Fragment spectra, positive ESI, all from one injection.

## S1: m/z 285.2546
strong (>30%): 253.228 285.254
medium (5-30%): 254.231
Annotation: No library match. Candidate ion formulas, none certain: C16H33N2O2+ (76% of fragment height). Neutral losses: CH4O to 253.228. It comes off at 173 s.

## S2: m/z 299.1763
strong (>30%): 107.049 [C7H7O+ (C11H16N2O lost)] 299.176 [C18H23N2O2+ precursor]
medium (5-30%): 133.065 [C9H9O+ (C9H14N2O lost)] 148.076 [C9H10NO+ (C9H13NO lost)] 150.092 [C9H12NO+ (C9H11NO lost)] 162.092 [C10H12NO+ (C8H11NO lost)] 176.108 [C11H14NO+ (C7H9NO lost)] 179.119 [C10H15N2O+ (C8H8O lost)] 191.118 [C11H15N2O+ (C7H8O lost)] 193.134 [C11H17N2O+ (C7H6O lost)]
weak (<5%): 108.053 121.065 [C8H9O+ (C10H14N2O lost)] 136.076 [C8H10NO+ (C10H13NO lost)] 151.095 190.111 192.125 282.150 [C18H20NO2+ (NH3 lost)] 297.161
Annotation: Best ion formula, uncertain: C18H23N2O2+. (p = 0.84). It comes off at 110 s.

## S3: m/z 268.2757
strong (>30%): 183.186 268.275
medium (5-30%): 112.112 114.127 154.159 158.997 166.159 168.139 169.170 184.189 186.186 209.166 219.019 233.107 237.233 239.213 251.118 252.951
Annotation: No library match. Formula: undetermined. Fragments with one fitting formula: 169.170 C10H21N2+, 166.159 C11H20N+, 154.159 C10H20N+, 114.127 C7H16N+, 112.112 C7H14N+. It comes off at 231 s.

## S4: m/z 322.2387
strong (>30%): 322.238 [C19H32NO3+ precursor]
medium (5-30%): 290.212 [C18H28NO2+ (CH4O lost)] 291.215
weak (<5%): 262.217 [C17H28NO+ (C2H4O2 lost)] 304.228 [C19H30NO2+ (H2O lost)]
Annotation: Tentatively methyl 12-(5-hydroxy-6-methyl-2-pyridinyl)dodecanoate, COC(=O)CCCCCCCCCCCc1ccc(O)c(C)n1 or a related isomer (C19H31NO3, [M+H]+). (p = 0.50). It comes off at 278 s.
Ranked candidates for C19H31NO3 [M+H]+: methyl 12-(5-hydroxy-6-methyl-2-pyridinyl)dodecanoate, COC(=O)CCCCCCCCCCCc1ccc(O)c(C)n1 0.27 | none of these 0.73

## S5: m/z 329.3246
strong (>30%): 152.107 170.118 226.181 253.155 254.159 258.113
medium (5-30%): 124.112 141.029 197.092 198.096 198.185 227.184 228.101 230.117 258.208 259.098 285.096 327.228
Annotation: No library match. Formula: undetermined. Fragments with one fitting formula: 124.112 C8H14N+. It comes off at 292 s.

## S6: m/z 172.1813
strong (>30%): 172.182 [C9H22N3+ precursor]
medium (5-30%): 115.123 [C6H15N2+ (C3H7N lost)] 116.119 [C5H14N3+ (C4H8 lost)]
weak (<5%): 128.107 155.155 [C9H19N2+ (NH3 lost)] 156.102 156.139 170.155
Annotation: C9H22N3+; most likely C9H21N3 as [M+H]+. No structure assigned. (p = 0.71). It comes off at 154 s.

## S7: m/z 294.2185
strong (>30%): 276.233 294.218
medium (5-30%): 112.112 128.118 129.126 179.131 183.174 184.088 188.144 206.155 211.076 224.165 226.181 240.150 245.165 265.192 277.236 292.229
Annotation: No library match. Formula: undetermined. Fragments with one fitting formula: 112.112 C7H14N+. It comes off at 222 s.

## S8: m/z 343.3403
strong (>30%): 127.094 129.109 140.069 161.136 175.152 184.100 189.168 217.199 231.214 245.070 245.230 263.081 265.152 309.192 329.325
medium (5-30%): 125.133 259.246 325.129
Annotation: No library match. Formula: undetermined. Fragments with one fitting formula: 125.133 C9H17+. It comes off at 166 s.

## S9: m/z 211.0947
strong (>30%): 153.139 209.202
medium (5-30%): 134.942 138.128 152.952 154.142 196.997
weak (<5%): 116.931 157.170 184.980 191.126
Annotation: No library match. Formula: undetermined. It comes off at 197 s.

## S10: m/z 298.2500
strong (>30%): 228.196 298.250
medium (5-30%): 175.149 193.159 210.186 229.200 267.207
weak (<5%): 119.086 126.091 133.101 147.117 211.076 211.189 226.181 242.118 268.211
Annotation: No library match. Formula: undetermined. Neutral losses: CH5N to 267.207. Fragments with one fitting formula: 133.101 C10H13+. It comes off at 271 s.

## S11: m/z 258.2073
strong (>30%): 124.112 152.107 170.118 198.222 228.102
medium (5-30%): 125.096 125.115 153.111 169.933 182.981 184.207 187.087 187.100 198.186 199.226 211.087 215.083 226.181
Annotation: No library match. Candidate ion formulas, none certain: C14H28NO3+ (46% of fragment height). Neutral losses: CH4O to 226.181, C2H4O2 to 198.186, C2H2O3 to 184.207. Fragments with one fitting formula: 124.112 C8H14N+. It comes off at 301 s.

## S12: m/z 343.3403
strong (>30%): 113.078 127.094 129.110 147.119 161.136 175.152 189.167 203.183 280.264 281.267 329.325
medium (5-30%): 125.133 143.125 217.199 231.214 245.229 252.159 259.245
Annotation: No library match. Formula: undetermined. Fragments with one fitting formula: 125.133 C9H17+. It comes off at 250 s.

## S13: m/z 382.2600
strong (>30%): 290.212 [C18H28NO2+ (C3H8O3 lost)] 382.260 [C21H36NO5+ precursor]
medium (5-30%): 291.216 308.222 [C18H30NO3+ (C3H6O2 lost)] 364.250 [C21H34NO4+ (H2O lost)]
weak (<5%): 164.921 279.208 309.224 380.238 380.296
Annotation: Best ion formula, uncertain: C21H36NO5+. (p = 0.67). It comes off at 195 s.
Ranked candidates for C21H35NO5 [M+H]+: 2,3-dihydroxypropyl 4-(11-hydroxyundecylamino)benzoate, O=C(OCC(O)CO)c1ccc(NCCCCCCCCCCCO)cc1 0.15 | none of these 0.85

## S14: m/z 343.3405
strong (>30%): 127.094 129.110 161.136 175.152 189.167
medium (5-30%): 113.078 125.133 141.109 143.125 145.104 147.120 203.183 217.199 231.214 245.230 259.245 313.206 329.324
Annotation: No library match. Formula: undetermined. Fragments with one fitting formula: 125.133 C9H17+. It comes off at 4 s.

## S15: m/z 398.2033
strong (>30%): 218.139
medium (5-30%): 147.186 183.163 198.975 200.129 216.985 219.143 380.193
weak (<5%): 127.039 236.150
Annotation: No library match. Formula: undetermined. Neutral losses: H2O to 380.193, C6H12O6 to 218.139. It comes off at 114 s.

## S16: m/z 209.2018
strong (>30%): 153.139 [C9H17N2+ (C4H8 lost)] 209.202 [C13H25N2+ precursor]
medium (5-30%): 121.028 138.128 [C9H16N+ (C4H9N lost)] 151.130 154.142 207.193
weak (<5%): 150.128 [C10H16N+ (C3H9N lost)] 196.997
Annotation: Best ion formula, uncertain: C13H25N2+. Another ion of the same compound would help confirm this. (p = 0.63). It comes off at 190 s.

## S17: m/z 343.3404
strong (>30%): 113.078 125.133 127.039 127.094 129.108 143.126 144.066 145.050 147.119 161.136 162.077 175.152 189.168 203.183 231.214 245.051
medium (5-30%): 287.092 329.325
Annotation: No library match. Formula: undetermined. Fragments with one fitting formula: 125.133 C9H17+. It comes off at 107 s.

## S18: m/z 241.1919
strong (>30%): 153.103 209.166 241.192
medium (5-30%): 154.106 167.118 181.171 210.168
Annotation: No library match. Candidate ion formulas, none certain: C13H25N2O2+ (76% of fragment height). Assuming C13H25N2O2+: peaks explained: 209.166 C12H21N2O+, 181.171 C11H21N2+, 167.118 C9H15N2O+, 153.103 C8H13N2O+. Neutral losses: CH4O to 209.166. It comes off at 148 s.

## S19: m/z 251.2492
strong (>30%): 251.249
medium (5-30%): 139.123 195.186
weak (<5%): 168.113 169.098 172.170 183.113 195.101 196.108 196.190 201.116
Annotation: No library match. Candidate ion formulas, none certain: C16H31N2+ (36% of fragment height). Neutral losses: C4H8 to 195.186. Fragments with one fitting formula: 139.123 C8H15N2+. It comes off at 266 s.

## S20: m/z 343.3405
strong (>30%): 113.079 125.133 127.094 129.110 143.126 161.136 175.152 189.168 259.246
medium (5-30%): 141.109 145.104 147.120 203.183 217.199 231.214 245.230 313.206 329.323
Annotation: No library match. Formula: undetermined. Fragments with one fitting formula: 125.133 C9H17+. It comes off at 47 s.

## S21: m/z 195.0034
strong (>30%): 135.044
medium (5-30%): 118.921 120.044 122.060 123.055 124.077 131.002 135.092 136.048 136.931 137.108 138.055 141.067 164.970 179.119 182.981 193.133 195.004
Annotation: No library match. Formula: undetermined. It comes off at 128 s.

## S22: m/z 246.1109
strong (>30%): 128.071 [C6H10NO2+ (C6H7NaO lost)] 156.102 [C8H14NO2+ (C4H3NaO lost)]
medium (5-30%): 141.103 142.087 [C7H12NO2+ (C5H5NaO lost)] 144.102 [C7H14NO2+ (C5H3NaO lost)] 157.106 184.097 [C9H14NO3+ (C3H3Na lost)] 186.149 188.092 244.203
weak (<5%): 112.113 [C7H14N+ (C5H3NaO3 lost)] 130.086 [C6H12NO2+ (C6H5NaO lost)] 131.002 170.082 [C8H12NO3+ (C4H5Na lost)] 201.124
Annotation: Best ion formula, uncertain: C12H17NNaO3+. (p = 0.68). It comes off at 126 s.

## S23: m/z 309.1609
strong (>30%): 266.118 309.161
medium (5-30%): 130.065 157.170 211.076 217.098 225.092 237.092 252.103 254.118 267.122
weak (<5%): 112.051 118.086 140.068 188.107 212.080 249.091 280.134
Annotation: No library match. Candidate ion formulas, none certain: C19H21N2O2+ (83% of fragment height). Fragments with one fitting formula: 157.170 C9H21N2+, 130.065 C9H8N+, 118.086 C5H12NO2+. It comes off at 141 s.

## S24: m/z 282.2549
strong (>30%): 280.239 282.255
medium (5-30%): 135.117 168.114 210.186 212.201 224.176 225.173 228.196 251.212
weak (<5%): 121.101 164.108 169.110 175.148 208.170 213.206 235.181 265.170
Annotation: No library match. Formula: undetermined. Fragments with one fitting formula: 135.117 C10H15+, 121.101 C9H13+. It comes off at 252 s.

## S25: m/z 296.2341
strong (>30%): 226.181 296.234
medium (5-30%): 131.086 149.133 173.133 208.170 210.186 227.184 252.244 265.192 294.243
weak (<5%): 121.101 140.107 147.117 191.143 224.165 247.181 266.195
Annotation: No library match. Formula: undetermined. Neutral losses: CH5N to 265.192, CO2 to 252.244. Fragments with one fitting formula: 173.133 C13H17+, 149.133 C11H17+, 147.117 C11H15+, 131.086 C10H11+. It comes off at 234 s.

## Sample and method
Species: Nocardia
MS platform: maXis
Preparation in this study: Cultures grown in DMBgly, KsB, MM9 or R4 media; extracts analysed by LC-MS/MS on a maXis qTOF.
This injection: strain: IFM0406
Project: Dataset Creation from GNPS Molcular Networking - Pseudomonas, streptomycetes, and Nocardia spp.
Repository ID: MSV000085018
